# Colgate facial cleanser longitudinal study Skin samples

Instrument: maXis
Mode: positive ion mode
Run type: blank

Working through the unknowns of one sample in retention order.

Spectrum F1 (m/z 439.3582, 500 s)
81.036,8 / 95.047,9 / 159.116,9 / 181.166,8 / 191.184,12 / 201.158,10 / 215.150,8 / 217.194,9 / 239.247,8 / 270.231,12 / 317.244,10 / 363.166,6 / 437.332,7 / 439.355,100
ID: Best ion formula, uncertain: C30H47O2+. A better scan would help confirm this.

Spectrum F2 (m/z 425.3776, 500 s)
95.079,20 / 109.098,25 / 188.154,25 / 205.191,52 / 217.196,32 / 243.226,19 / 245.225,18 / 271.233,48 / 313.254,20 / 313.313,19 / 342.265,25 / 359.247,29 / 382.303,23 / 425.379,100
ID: Best ion formula, uncertain: C30H49O+. Much of the strong signal is not assigned to this ion.

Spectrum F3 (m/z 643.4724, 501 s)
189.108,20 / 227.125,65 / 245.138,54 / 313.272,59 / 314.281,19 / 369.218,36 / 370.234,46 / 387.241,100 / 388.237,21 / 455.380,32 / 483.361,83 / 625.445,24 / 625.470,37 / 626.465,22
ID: Best ion formula, uncertain: C36H67O9+. A better scan would help confirm this. Much of the strong signal is not assigned to this ion.

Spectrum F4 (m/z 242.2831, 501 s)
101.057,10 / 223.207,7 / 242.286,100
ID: Best ion formula, uncertain: C16H36N+. A better scan would help confirm this.

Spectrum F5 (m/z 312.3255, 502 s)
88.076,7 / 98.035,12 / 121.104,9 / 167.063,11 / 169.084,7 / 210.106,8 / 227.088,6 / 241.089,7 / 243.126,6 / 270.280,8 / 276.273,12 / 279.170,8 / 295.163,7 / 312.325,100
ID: Best ion formula, uncertain: C20H42NO+. A better scan would help confirm this.

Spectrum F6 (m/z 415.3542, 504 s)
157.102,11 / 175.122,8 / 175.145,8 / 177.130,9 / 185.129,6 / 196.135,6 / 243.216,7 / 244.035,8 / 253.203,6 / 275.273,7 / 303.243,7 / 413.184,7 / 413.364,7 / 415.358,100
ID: Best ion formula, uncertain: C28H47O2+. A better scan would help confirm this.

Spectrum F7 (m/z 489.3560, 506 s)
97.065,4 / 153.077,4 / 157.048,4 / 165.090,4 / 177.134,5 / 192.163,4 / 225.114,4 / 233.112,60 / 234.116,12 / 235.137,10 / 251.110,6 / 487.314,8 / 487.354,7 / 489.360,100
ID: Best ion formula, uncertain: C30H49O5+. A better scan would help confirm this.

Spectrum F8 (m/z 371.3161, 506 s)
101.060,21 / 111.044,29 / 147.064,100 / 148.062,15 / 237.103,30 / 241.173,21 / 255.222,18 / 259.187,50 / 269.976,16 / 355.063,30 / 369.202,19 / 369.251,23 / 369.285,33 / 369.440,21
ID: Best ion formula, uncertain: C22H43O4+. Much of the strong signal is not assigned to this ion.

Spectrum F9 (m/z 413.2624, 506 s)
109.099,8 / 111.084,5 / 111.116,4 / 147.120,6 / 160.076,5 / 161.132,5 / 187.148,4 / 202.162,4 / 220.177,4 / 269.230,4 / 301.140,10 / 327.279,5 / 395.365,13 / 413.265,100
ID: Best ion formula, uncertain: C24H38NaO4+. A better scan would help confirm this.

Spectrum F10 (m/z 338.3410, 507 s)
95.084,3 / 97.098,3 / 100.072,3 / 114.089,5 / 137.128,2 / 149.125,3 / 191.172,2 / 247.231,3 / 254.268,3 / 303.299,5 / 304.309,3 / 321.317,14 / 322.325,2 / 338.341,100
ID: Likely the lipid FA 22:1 amide (C22H43NO, [M+H]+).

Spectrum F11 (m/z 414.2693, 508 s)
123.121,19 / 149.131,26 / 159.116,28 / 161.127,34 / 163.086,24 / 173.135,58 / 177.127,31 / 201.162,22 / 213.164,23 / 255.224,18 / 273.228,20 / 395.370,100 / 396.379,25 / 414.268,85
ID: Best ion formula, uncertain: C24H38NaO4+. What was isolated is the M+1 isotope of that ion.

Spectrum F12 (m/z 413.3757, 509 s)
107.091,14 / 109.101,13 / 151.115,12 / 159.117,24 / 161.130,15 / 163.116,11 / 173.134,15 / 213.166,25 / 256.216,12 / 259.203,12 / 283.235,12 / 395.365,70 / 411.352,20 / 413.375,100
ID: Ion formula C29H49O+; adduct and structure open.

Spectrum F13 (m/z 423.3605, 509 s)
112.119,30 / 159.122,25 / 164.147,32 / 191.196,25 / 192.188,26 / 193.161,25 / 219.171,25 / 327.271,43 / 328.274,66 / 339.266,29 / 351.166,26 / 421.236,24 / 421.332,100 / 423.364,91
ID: Best ion formula, uncertain: C30H47O+. A better scan would help confirm this. Much of the strong signal is not assigned to this ion.

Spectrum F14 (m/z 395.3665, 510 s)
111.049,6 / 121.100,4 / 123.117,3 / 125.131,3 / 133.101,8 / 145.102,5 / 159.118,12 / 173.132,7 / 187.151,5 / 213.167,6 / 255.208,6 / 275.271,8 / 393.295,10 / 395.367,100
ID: Best ion formula, uncertain: C29H47+.

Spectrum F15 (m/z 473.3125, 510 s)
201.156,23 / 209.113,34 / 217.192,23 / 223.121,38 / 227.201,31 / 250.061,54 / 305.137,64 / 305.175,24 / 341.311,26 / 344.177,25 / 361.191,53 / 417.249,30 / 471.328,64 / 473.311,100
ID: Precursor loses C4H8 to 417.249.

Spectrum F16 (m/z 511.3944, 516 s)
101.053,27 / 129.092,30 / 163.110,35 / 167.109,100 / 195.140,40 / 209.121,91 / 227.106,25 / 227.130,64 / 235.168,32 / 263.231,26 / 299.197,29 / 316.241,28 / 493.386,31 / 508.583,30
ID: Precursor loses H2O to 493.386. Small ions: 129.092 C7H13O2+.

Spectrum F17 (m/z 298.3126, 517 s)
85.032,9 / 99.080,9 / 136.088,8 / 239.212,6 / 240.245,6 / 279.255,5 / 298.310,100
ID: Best ion formula, uncertain: C19H40NO+. A better scan would help confirm this.

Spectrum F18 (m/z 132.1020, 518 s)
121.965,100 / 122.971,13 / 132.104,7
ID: Best ion formula, uncertain: C6H14NO2+. Much of the strong signal is not assigned to this ion.

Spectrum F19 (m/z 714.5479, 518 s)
250.249,11 / 254.245,8 / 262.251,100 <C18H32N+> / 263.257,11 / 272.257,11 <C16H34NO2+> / 280.266,17 / 516.476,25 <C34H62NO2+> / 517.483,7 / 534.484,31 <C34H64NO3+> / 535.486,14 / 552.512,10 <C38H66NO+> / 696.544,72 <C40H74NO8+> / 697.540,25 / 698.546,10
ID: A weak lead: HexCer 34:2;O3, C40H75NO9, [M+H]+.

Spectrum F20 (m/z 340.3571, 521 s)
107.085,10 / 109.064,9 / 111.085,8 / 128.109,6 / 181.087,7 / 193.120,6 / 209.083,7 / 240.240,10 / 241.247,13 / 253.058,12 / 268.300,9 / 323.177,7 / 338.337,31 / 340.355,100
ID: Best ion formula, uncertain: C22H46NO+. A better scan would help confirm this.

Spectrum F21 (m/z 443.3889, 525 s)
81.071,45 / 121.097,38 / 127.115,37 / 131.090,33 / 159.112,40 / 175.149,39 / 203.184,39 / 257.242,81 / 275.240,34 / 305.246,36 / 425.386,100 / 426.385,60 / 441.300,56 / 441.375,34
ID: Ion formula C30H51O2+; adduct and structure open. A better scan would help confirm this. Much of the strong signal is not assigned to this ion.

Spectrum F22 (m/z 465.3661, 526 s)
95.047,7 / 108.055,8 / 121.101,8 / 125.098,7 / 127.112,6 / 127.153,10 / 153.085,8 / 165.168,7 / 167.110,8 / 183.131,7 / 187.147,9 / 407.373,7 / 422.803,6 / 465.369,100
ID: Best ion formula, uncertain: C30H50NaO2+. Another ion of the same compound would help confirm this.

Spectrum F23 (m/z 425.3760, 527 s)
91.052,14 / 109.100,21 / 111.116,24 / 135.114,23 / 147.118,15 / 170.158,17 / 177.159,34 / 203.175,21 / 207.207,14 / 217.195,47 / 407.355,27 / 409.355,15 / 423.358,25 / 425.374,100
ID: Best ion formula, uncertain: C30H49O+. Much of the strong signal is not assigned to this ion.

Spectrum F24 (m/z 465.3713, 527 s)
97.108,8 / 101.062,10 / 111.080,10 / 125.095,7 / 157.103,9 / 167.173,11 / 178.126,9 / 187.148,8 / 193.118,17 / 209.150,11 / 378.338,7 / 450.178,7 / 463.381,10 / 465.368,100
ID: Ion formula C30H50NaO2+; adduct and structure open. Another ion of the same compound would help confirm this.

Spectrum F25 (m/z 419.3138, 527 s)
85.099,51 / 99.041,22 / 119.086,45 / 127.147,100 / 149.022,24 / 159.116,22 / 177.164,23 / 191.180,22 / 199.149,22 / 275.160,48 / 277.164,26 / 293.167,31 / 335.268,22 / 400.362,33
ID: C26H43O4+; most likely C26H42O4 as [M+H]+. No structure assigned.

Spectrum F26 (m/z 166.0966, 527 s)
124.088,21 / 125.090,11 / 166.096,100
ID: Best ion formula, uncertain: C8H12N3O+. A better scan would help confirm this.

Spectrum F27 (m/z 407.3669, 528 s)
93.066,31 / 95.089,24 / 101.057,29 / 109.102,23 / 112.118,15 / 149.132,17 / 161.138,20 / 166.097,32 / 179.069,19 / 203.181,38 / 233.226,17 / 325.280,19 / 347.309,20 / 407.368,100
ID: Best ion formula, uncertain: C30H47+. Much of the strong signal is not assigned to this ion.

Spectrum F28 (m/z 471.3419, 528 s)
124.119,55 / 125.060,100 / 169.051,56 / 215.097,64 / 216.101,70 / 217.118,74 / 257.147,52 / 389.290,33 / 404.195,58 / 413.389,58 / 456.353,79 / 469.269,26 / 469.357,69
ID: Best ion formula, uncertain: C28H48NaO4+. Another ion of the same compound would help confirm this.

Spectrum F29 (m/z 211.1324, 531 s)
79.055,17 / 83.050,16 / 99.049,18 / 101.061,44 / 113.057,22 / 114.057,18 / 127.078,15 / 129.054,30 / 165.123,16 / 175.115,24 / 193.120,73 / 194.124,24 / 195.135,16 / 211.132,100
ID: C12H19O3+; most likely C12H18O3 as [M+H]+. No structure assigned.
